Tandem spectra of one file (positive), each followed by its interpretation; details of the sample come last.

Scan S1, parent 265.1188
55.055 -- 0.416 [C4H7+]
57.071 -- 0.423 [C4H9+]
67.055 -- 0.601 [C5H7+]
71.086 -- 0.469 [C5H11+]
79.055 -- 0.491 [C6H7+]
81.070 -- 0.768 [C6H9+]
85.065 -- 0.412 [C5H9O+]
93.070 -- 1.000 [C7H9+]
95.050 -- 0.519 [C6H7O+]
95.086 -- 0.887 [C7H11+]
99.044 -- 0.549 [C5H7O2+]
99.081 -- 0.388 [C6H11O+]
105.070 -- 0.483 [C8H9+]
107.086 -- 0.606 [C8H11+]
109.065 -- 0.423 [C7H9O+]
119.086 -- 0.380 [C9H11+]
121.101 -- 0.558
135.081 -- 0.458 [C9H11O+]
145.102 -- 0.446 [C11H13+]
205.122 -- 0.385
247.133 -- 0.507
247.170 -- 0.504
Result: Best ion formula, uncertain: C13H17N2O4+. A better scan would help confirm this. Confidence 0.85. Retention time: 5.9 min.
Chance of each structure for C13H16N2O4 [M+H]+: Phenylacetylglutamine, NC(=O)CCC(NC(=O)Cc1ccccc1)C(=O)O: 0.18; none of these: 0.82

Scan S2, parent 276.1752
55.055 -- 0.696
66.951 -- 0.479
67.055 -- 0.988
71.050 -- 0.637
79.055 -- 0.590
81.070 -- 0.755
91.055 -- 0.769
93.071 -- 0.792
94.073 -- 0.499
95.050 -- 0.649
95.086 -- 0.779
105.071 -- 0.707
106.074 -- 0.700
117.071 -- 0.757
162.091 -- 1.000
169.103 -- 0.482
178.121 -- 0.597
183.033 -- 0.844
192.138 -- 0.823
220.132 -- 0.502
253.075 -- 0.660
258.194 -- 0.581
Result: Best ion formula, uncertain: C20H22N+. A better scan would help confirm this. Retention time: 5.9 min.

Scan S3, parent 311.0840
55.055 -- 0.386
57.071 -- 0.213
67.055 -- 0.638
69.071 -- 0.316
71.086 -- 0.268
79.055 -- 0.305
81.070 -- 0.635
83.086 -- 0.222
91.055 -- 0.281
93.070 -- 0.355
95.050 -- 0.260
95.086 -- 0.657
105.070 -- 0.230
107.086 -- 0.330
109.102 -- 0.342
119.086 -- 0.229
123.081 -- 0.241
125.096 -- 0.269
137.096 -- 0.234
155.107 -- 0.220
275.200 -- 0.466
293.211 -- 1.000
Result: Low-mass fragments fit 119.086 C9H11+, 109.102 C8H13+, 107.086 C8H11+, 105.070 C8H9+, 95.086 C7H11+, 93.070 C7H9+, 91.055 C7H7+, 83.086 C6H11+, 81.070 C6H9+, 79.055 C6H7+, 71.086 C5H11+, 69.071 C5H9+, 67.055 C5H7+, 57.071 C4H9+, 55.055 C4H7+. Often a marker: 91.055 (benzyl or tropylium); isomers are possible. No confident formula. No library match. Retention time: 5.9 min.

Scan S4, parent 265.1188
67.055 -- 0.699 [C5H7+]
69.071 -- 0.363 [C5H9+]
71.086 -- 0.472 [C5H11+]
79.055 -- 0.475 [C6H7+]
81.070 -- 0.925 [C6H9+]
91.055 -- 0.351 [C7H7+]
93.070 -- 1.000 [C7H9+]
95.050 -- 0.523 [C6H7O+]
95.086 -- 0.728 [C7H11+]
99.044 -- 0.691 [C5H7O2+]
99.081 -- 0.415 [C6H11O+]
105.070 -- 0.491 [C8H9+]
107.086 -- 0.627 [C8H11+]
109.065 -- 0.470 [C7H9O+]
109.101 -- 0.414 [C8H13+]
119.086 -- 0.483 [C9H11+]
121.101 -- 0.660
131.086 -- 0.352 [C10H11+]
135.081 -- 0.515 [C9H11O+]
205.122 -- 0.424
247.133 -- 0.566
247.169 -- 0.536
Result: Best ion formula, uncertain: C13H17N2O4+. A better scan would help confirm this. Confidence 0.85. Retention time: 5.9 min.
Chance of each structure for C13H16N2O4 [M+H]+: Phenylacetylglutamine, NC(=O)CCC(NC(=O)Cc1ccccc1)C(=O)O: 0.18; none of these: 0.82

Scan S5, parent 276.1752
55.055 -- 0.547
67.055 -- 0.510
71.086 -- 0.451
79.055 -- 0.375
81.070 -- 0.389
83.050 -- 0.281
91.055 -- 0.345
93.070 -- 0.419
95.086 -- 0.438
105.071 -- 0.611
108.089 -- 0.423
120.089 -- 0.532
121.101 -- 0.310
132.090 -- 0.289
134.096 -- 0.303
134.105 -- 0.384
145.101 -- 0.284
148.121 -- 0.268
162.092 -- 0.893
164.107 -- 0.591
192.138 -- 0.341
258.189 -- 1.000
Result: Best ion formula, uncertain: C20H22N+. A better scan would help confirm this. Retention time: 5.9 min.

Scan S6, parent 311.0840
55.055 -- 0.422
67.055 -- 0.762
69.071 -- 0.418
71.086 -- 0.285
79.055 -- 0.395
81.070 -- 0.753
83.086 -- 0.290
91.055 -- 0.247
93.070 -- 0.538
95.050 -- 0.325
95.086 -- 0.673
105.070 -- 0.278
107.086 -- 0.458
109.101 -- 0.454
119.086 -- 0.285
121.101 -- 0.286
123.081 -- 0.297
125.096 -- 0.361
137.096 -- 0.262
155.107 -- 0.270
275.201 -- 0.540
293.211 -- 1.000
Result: Low-mass fragments fit 119.086 C9H11+, 109.101 C8H13+, 107.086 C8H11+, 105.070 C8H9+, 95.086 C7H11+, 93.070 C7H9+, 91.055 C7H7+, 83.086 C6H11+, 81.070 C6H9+, 79.055 C6H7+, 71.086 C5H11+, 69.071 C5H9+, 67.055 C5H7+, 55.055 C4H7+. Often a marker: 91.055 (benzyl or tropylium); isomers are possible. No confident formula. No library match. Retention time: 5.9 min.

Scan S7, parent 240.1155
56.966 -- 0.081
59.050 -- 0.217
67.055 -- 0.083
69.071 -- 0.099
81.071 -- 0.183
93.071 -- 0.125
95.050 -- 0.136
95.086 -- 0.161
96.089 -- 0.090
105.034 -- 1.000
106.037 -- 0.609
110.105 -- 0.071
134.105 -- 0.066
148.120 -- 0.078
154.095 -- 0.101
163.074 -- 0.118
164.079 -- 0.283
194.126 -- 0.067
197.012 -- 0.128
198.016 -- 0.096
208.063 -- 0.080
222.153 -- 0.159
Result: Low-mass fragments fit 95.086 C7H11+, 95.050 C6H7O+, 93.071 C7H9+, 81.071 C6H9+, 69.071 C5H9+, 67.055 C5H7+, 59.050 C3H7O+. No confident formula. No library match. Retention time: 5.9 min.

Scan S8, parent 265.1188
67.055 -- 0.636 [C5H7+]
71.086 -- 0.469 [C5H11+]
79.055 -- 0.467 [C6H7+]
81.071 -- 0.815 [C6H9+]
91.055 -- 0.530 [C7H7+]
93.070 -- 1.000 [C7H9+]
95.049 -- 0.564 [C6H7O+]
95.086 -- 0.812 [C7H11+]
99.045 -- 0.733 [C5H7O2+]
105.070 -- 0.595 [C8H9+]
107.086 -- 0.724 [C8H11+]
109.065 -- 0.610 [C7H9O+]
119.086 -- 0.556 [C9H11+]
121.065 -- 0.410 [C8H9O+]
121.102 -- 0.538
135.081 -- 0.511 [C9H11O+]
145.101 -- 0.548 [C11H13+]
159.117 -- 0.457 [C12H15+]
161.096 -- 0.421 [C11H13O+]
205.123 -- 0.471
247.132 -- 0.779
247.169 -- 0.577
Result: Best ion formula, uncertain: C13H17N2O4+. A better scan would help confirm this. Confidence 0.85. Retention time: 5.9 min.
Chance of each structure for C13H16N2O4 [M+H]+: Phenylacetylglutamine, NC(=O)CCC(NC(=O)Cc1ccccc1)C(=O)O: 0.18; none of these: 0.82

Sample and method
Source given for the study: chemicals
MS platform: Q Exactive Plus
Study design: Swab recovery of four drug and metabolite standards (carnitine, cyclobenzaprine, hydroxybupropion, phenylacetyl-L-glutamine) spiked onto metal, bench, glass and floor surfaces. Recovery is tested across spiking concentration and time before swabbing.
Setting: Metal surface
Dose: 0.01 uM
Material: hydroxybupropion
Time: 45 min
Data set: Swabbing Project Massive Documents data
Tags: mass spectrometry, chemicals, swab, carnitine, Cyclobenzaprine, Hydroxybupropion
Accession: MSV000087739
